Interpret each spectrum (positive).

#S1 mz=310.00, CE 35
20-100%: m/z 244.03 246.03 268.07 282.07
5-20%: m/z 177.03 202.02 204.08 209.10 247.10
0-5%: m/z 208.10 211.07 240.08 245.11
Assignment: Likely inorganic or metal-containing ion. A better scan would help confirm this. Estimated probability 0.78. Retention 4.7 min.

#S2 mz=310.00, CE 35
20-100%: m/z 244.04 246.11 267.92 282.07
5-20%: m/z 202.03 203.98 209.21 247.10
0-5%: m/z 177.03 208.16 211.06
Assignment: Likely inorganic or metal-containing ion. A better scan would help confirm this. Estimated probability 0.78. Retention 4.6 min.

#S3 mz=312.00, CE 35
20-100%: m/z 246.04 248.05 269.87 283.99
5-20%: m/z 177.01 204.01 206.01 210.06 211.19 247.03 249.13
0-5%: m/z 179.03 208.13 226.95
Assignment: Likely inorganic or metal-containing ion. A better scan would help confirm this. Estimated probability 0.78. Retention 4.5 min.

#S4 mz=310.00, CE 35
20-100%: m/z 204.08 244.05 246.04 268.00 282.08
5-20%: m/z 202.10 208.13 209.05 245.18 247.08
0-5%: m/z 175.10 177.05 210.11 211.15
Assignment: Likely inorganic or metal-containing ion. A better scan would help confirm this. Estimated probability 0.78. Retention 4.5 min.

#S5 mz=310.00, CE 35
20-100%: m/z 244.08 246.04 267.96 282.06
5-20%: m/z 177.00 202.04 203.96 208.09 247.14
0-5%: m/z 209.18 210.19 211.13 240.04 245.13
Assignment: Likely inorganic or metal-containing ion. A better scan would help confirm this. Estimated probability 0.78. Retention 4.6 min.

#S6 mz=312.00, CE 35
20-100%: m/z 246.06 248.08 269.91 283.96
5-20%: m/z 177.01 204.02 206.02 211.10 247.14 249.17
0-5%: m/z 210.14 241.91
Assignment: Likely inorganic or metal-containing ion. A better scan would help confirm this. Estimated probability 0.78. Retention 4.6 min.

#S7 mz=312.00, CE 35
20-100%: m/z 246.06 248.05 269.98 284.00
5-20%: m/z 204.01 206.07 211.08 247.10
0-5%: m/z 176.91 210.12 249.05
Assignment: Likely inorganic or metal-containing ion. A better scan would help confirm this. Estimated probability 0.78. Retention 4.7 min.

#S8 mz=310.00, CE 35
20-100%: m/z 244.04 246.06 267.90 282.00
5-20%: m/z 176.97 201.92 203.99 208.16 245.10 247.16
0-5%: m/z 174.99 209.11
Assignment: Likely inorganic or metal-containing ion. A better scan would help confirm this. Estimated probability 0.78. Retention 4.5 min.

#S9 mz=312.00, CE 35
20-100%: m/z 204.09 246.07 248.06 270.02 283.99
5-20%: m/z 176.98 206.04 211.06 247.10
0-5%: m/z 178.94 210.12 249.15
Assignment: Likely inorganic or metal-containing ion. A better scan would help confirm this. Estimated probability 0.78. Retention 4.6 min.

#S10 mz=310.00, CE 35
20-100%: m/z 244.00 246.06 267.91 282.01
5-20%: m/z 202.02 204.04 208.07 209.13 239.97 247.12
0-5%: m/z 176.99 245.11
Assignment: Likely inorganic or metal-containing ion. A better scan would help confirm this. Estimated probability 0.78. Retention 4.5 min.

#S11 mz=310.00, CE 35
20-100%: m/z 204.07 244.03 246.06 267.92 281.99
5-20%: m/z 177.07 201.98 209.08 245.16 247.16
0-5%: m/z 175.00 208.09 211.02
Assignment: Likely inorganic or metal-containing ion. A better scan would help confirm this. Estimated probability 0.78. Retention 4.6 min.

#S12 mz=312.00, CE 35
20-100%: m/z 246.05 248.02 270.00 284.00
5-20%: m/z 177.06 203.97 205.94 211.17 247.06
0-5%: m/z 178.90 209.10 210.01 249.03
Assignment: Likely inorganic or metal-containing ion. A better scan would help confirm this. Estimated probability 0.78. Retention 4.5 min.

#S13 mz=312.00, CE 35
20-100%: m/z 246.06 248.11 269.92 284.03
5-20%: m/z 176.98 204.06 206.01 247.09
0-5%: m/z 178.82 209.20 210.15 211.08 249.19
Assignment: Likely inorganic or metal-containing ion. A better scan would help confirm this. Estimated probability 0.78. Retention 4.6 min.

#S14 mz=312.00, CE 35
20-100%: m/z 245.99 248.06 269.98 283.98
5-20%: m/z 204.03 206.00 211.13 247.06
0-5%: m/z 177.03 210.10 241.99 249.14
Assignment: Likely inorganic or metal-containing ion. A better scan would help confirm this. Estimated probability 0.78. Retention 4.5 min.

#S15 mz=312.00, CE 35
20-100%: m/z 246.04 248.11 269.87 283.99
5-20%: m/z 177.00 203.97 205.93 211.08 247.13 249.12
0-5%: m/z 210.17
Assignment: Likely inorganic or metal-containing ion. A better scan would help confirm this. Estimated probability 0.78. Retention 4.6 min.

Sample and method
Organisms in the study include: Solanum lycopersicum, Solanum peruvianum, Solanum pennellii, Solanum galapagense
Instrument: LTQ-FT (Thermo Fisher Scientific)
Sample: organism: Solanum pennellii; cultivar: LA0716; tissue: fruit
Project: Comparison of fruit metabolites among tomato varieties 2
